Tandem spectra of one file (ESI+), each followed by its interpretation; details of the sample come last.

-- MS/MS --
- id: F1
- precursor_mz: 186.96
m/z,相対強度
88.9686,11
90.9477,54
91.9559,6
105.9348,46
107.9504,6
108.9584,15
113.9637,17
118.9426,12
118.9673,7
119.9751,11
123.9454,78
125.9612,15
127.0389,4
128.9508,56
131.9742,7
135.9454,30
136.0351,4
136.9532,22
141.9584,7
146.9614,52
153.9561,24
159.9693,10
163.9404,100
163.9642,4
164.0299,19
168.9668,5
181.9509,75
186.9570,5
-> Reads as inorganic or metal-containing ion. Elutes at 3.4 min.

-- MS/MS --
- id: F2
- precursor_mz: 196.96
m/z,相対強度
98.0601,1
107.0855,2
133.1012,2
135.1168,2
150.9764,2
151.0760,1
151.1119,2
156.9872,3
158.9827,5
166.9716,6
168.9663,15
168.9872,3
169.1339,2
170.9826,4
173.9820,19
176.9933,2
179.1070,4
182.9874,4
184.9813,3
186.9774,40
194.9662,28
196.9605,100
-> Formula: undetermined. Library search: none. Elutes at 3.5 min.

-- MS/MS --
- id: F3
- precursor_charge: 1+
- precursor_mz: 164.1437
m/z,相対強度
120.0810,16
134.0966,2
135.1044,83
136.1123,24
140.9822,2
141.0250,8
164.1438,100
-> Formula: undetermined. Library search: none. Elutes at 3.8 min.

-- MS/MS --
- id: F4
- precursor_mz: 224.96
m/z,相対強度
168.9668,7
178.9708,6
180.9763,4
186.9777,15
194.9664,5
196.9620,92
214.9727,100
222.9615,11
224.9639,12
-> Reads as inorganic or metal-containing ion. Elutes at 3.8 min.

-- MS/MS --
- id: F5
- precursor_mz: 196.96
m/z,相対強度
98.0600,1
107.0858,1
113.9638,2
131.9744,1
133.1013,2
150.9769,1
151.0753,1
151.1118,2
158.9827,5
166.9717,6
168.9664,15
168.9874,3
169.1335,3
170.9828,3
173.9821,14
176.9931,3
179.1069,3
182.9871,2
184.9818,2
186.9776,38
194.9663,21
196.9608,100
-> Reads as inorganic or metal-containing ion. Elutes at 4.1 min.

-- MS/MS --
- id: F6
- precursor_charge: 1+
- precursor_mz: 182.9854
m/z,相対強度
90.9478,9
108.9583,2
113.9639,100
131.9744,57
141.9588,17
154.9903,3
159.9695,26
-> Reads as inorganic or metal-containing ion. Elutes at 4.2 min.

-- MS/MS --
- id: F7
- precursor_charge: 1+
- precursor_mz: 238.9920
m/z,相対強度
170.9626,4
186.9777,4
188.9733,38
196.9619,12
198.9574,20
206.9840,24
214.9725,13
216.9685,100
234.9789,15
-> Reads as inorganic or metal-containing ion. Elutes at 4.2 min.

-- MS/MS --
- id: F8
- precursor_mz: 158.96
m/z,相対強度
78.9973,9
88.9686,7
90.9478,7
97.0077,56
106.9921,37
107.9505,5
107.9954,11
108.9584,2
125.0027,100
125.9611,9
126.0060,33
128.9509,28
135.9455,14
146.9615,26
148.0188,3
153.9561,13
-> Reads as inorganic or metal-containing ion. This scan alone may not settle the call. Elutes at 4.2 min.

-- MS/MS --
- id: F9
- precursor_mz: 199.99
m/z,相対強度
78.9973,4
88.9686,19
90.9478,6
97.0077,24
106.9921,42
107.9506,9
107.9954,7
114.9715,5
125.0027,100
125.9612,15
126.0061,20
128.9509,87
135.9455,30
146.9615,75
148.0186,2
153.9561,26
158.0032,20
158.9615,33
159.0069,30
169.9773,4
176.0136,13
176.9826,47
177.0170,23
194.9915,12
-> Reads as inorganic or metal-containing ion. Elutes at 4.5 min.

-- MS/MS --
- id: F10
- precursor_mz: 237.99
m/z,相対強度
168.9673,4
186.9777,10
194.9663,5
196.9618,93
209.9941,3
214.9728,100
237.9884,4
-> Reads as inorganic or metal-containing ion. Elutes at 4.5 min.

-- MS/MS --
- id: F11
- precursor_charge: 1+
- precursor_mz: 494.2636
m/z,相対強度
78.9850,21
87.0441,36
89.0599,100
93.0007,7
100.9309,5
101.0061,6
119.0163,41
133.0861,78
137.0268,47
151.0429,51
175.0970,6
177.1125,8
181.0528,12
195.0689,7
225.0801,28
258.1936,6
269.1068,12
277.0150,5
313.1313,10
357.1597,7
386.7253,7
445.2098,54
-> Formula: undetermined. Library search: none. Elutes at 4.5 min.

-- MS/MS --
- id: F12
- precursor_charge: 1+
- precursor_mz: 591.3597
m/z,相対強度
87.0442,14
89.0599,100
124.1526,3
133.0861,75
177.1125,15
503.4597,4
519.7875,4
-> Formula: undetermined. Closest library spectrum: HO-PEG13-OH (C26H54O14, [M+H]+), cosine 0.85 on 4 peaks; too weak to name it. Elutes at 4.6 min.

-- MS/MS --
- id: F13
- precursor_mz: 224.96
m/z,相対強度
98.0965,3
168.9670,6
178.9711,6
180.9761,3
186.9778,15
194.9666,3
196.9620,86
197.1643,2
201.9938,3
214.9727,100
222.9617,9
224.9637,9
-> Reads as inorganic or metal-containing ion. Elutes at 4.7 min.

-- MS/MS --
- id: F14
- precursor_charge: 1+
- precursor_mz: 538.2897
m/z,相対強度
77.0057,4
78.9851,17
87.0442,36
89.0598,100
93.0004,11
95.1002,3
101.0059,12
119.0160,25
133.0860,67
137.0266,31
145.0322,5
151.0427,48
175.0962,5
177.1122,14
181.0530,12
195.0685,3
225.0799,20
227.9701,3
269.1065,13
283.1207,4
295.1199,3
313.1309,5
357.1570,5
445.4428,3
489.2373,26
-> Formula: undetermined. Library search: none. Elutes at 4.7 min.

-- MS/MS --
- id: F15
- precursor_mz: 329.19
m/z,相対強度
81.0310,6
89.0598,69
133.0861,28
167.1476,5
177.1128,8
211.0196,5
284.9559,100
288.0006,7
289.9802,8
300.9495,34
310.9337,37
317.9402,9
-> Formula: undetermined. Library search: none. Elutes at 4.7 min.

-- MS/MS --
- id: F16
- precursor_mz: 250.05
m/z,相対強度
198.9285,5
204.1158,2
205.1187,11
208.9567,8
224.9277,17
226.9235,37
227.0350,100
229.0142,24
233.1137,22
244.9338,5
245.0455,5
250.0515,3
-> Reads as metal adduct ion. Elutes at 4.7 min.

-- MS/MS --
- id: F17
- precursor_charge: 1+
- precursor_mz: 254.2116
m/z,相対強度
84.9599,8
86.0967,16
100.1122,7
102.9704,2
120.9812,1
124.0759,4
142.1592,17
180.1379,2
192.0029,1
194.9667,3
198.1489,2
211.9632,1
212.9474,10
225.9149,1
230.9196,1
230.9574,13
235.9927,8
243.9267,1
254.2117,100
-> Formula: undetermined. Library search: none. Elutes at 4.8 min.

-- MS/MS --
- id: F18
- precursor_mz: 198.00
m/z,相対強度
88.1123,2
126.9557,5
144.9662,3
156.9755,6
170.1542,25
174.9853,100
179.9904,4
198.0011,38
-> Reads as inorganic or metal-containing ion. Elutes at 4.8 min.

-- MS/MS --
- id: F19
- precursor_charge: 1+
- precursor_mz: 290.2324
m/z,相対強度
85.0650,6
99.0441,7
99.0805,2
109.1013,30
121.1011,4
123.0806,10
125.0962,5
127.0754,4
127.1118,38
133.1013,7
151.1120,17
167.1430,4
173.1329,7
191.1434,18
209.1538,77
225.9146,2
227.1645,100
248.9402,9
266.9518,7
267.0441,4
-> Formula: undetermined. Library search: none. Elutes at 4.8 min.

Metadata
Instrument: Q-Exactive
Run type: blank
Data set: Pseudonitzschia Metabolomes
MassIVE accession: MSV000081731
